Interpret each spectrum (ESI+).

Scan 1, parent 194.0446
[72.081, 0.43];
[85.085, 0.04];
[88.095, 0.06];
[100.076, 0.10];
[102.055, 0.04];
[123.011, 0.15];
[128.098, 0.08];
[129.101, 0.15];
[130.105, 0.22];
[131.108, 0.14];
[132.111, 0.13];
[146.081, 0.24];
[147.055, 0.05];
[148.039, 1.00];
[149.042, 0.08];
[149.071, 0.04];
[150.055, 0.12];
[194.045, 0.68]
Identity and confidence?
[M+H]+ of C9H7NO4; best candidate, uncertain: Dopachrome, O=C1C=C2CC(C(=O)O)NC2=CC1=O. The spectrum may be mixed. RT 7.5 min. CE 30.

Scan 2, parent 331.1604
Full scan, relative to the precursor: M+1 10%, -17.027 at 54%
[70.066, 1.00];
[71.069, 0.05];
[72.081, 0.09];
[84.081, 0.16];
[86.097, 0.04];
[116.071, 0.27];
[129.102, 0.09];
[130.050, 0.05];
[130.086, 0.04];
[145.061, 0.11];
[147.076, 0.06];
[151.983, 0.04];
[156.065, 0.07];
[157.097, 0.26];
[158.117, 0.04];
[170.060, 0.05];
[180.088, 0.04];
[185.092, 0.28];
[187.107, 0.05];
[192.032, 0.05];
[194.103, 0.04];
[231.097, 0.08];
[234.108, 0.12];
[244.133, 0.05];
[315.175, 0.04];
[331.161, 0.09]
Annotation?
C13H23N4O6+; most likely C13H22N4O6 as [M+H]+. No structure assigned. Estimated probability 0.82. RT 7.5 min. CE 30.
Peak formulas, by exact mass: 70.066 C4H8N+ | 72.081 C4H10N+ | 84.081 C5H10N+ | 86.097 C5H12N+ | 116.071 C5H10NO2+ | 129.102 C6H13N2O+ | 130.050 C5H8NO3+ | 130.086 C6H12NO2+ | 145.061 C5H9N2O3+ (C8H14N2O3 lost) | 147.076 C5H11N2O3+ (C8H12N2O3 lost) | 156.065 C7H10NO3+ (C6H13N3O3 lost) | 157.097 C7H13N2O2+ (C6H10N2O4 lost) | 158.117 C8H16NO2+ (C5H7N3O4 lost) | 170.060 C11H8NO+ (C2H15N3O5 lost) | 180.088 C6H14NO5+ (C7H9N3O lost) | 185.092 C8H13N2O3+ (C5H10N2O3 lost) | 187.107 C8H15N2O3+ (C5H8N2O3 lost) | 194.103 C7H16NO5+ (C6H7N3O lost) | 231.097 C9H15N2O5+ (C4H8N2O lost) | 234.108 C8H16N3O5+ (C5H7NO lost) | 331.161 C13H23N4O6+ precursor
Structure candidates for C13H22N4O6 [M+H]+, most likely first: CC(NC(=O)CNC(=O)C(CO)NC(=O)C1CCCN1)C(=O)O (in silico), p=0.13 | not listed, p=0.87

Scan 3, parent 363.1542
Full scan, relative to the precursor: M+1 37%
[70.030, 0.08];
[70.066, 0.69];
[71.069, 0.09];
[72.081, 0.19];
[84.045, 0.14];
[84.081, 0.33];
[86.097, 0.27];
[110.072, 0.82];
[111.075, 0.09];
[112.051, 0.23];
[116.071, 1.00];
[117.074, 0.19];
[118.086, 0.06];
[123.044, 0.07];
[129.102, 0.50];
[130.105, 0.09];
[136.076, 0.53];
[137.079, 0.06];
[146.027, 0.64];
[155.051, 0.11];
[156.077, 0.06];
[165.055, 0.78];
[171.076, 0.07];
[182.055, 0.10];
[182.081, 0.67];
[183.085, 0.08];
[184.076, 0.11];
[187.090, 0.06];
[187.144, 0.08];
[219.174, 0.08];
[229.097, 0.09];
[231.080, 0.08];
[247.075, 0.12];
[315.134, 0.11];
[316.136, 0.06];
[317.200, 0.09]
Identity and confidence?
[2M+H]+ of C9H11NO3; best candidate, uncertain: Tyrosine, NC(Cc1ccc(O)cc1)C(=O)O. Another ion of the same compound would help confirm this. Estimated probability 0.66. RT 7.5 min. CE 30.
Peak formulas, by exact mass: 70.030 C3H4NO+ | 70.066 C4H8N+ | 72.081 C4H10N+ | 84.045 C4H6NO+ | 84.081 C5H10N+ | 86.097 C5H12N+ | 116.071 C5H10NO2+ | 118.086 C5H12NO2+ | 123.044 C7H7O2+ | 129.102 C6H13N2O+ | 136.076 C8H10NO+ | 165.055 C9H9O3+ (C9H14N2O3 lost) | 171.076 C7H11N2O3+ (C11H12O3 lost) | 182.081 C9H12NO3+ (C9H11NO3 lost) | 184.076 C12H10NO+ (C6H13NO5 lost) | 219.174 C15H23O+ (C3N2O5 lost) | 229.097 C13H13N2O2+ (C5H10O4 lost) | 231.080 C17H11O+ (CH12N2O5 lost) | 247.075 C17H11O2+ (CH12N2O4 lost) | 315.134 C17H19N2O4+ (CH4O2 lost)

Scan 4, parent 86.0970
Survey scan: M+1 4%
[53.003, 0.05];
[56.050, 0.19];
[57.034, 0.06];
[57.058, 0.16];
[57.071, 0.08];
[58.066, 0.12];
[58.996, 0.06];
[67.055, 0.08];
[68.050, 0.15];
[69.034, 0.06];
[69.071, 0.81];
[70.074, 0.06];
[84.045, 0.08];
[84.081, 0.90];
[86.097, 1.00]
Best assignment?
C5H12N+; most likely C5H11N as [M+H]+. No structure assigned. Estimated probability 0.75. RT 7.5 min. CE 30.
Peak formulas, by exact mass: 56.050 C3H6N+ (C2H6 lost) | 57.071 C4H9+ (CH3N lost) | 58.066 C3H8N+ (C2H4 lost) | 69.071 C5H9+ (NH3 lost) | 86.097 C5H12N+ precursor
Structure candidates for C5H11N [M+H]+, most likely first: Piperidine, C1CCNCC1, p=0.19 | Cyclopentylamine, NC1CCCC1, p=0.06 | not listed, p=0.75

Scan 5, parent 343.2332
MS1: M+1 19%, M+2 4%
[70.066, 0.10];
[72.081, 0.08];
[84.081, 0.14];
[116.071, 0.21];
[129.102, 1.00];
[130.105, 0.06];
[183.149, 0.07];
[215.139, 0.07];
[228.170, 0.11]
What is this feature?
[M+H]+ of C16H30N4O4; a weak lead is Lys-Val-Pro, CC(C)C(NC(=O)C(N)CCCCN)C(=O)N1CCCC1C(=O)O or something close to it. Likely class: Carboxylic acids and derivatives. Estimated probability 0.68. RT 7.5 min. CE 30.
Peak formulas, by exact mass: 70.066 C4H8N+ | 72.081 C4H10N+ | 84.081 C5H10N+ | 116.071 C5H10NO2+ | 129.102 C6H13N2O+ | 183.149 C10H19N2O+ (C6H12N2O3 lost) | 215.139 C10H19N2O3+ (C6H12N2O lost) | 228.170 C11H22N3O2+ (C5H9NO2 lost)
Structure candidates for C16H30N4O4 [M+H]+, most likely first: Lys-Val-Pro, CC(C)C(NC(=O)C(N)CCCCN)C(=O)N1CCCC1C(=O)O, p=0.68 | not listed, p=0.32

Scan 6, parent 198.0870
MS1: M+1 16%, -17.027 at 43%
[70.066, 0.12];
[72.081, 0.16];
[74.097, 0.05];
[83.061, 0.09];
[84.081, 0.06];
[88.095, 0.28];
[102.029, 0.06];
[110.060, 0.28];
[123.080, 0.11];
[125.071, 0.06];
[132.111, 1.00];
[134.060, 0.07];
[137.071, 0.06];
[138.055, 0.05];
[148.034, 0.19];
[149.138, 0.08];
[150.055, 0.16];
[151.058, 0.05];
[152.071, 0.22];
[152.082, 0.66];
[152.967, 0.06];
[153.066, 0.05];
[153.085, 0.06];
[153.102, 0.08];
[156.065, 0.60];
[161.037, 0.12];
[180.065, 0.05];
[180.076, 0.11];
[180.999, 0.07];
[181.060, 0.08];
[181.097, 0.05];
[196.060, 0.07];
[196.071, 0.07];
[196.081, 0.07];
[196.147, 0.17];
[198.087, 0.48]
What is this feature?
C8H12N3O3+; most likely C8H11N3O3 as [M+H]+. No structure assigned. RT 7.5 min. CE 30.

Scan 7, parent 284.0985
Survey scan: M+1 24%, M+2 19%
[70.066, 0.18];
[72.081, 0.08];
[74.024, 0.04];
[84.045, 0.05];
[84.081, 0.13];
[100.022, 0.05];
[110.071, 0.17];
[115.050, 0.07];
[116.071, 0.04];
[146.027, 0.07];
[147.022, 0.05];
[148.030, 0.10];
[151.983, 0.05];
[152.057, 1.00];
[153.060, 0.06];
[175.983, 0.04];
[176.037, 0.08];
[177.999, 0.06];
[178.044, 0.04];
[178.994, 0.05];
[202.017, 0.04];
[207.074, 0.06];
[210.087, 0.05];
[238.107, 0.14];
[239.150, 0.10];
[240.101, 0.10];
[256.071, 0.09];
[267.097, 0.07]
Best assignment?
Ion formula probably C10H14N5O5+. Estimated probability 0.73. RT 7.6 min. CE 30.
Peak formulas, by exact mass: 70.066 C4H8N+ | 72.081 C4H10N+ | 74.024 C2H4NO2+ | 84.045 C4H6NO+ | 84.081 C5H10N+ | 110.071 C5H8N3+ (C5H6N2O5 lost) | 115.050 C4H7N2O2+ (C6H7N3O3 lost) | 116.071 C5H10NO2+ (C5H4N4O3 lost) | 152.057 C5H6N5O+ (C5H8O4 lost) | 207.074 C5H11N4O5+ (C5H3N lost) | 210.087 C9H12N3O3+ (CH2N2O2 lost)
Structure candidates for C10H13N5O5 [M+H]+, most likely first: Guanosine, Nc1nc2c(ncn2C2OC(CO)C(O)C2O)c(=O)[nH]1, p=0.21 | not listed, p=0.79

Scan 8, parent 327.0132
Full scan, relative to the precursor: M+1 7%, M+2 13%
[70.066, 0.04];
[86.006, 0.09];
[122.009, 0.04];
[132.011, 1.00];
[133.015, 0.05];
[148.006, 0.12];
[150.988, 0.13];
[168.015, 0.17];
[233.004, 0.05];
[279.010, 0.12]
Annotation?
C9H15N2O5S3+; most likely C9H14N2O5S3 as [M+H]+. No structure assigned. Estimated probability 0.84. RT 7.6 min. CE 30.
Peak formulas, by exact mass: 70.066 C4H8N+ | 86.006 C3H4NS+ | 132.011 C4H6NO2S+ (C5H9NO3S2 lost) | 148.006 C4H6NO3S+ (C5H9NO2S2 lost) | 150.988 C4H7O2S2+ (C5H8N2O3S lost) | 168.015 C4H10NO2S2+ (C5H5NO3S lost) | 233.004 C7H9N2O3S2+ (C2H6O2S lost) | 279.010 C8H11N2O5S2+ (CH4S lost)

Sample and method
Sample origin: Mus musculus gut microbiota
Acquired on: Thermo Q Exactive Orbitrap
Dose: 4 g/L
Time: 24 h
Material: culture medium of fecal microbiota
Treatment: 13C-cellulose
Method: HILIC positive mode
Run details: matrix: Media
Title: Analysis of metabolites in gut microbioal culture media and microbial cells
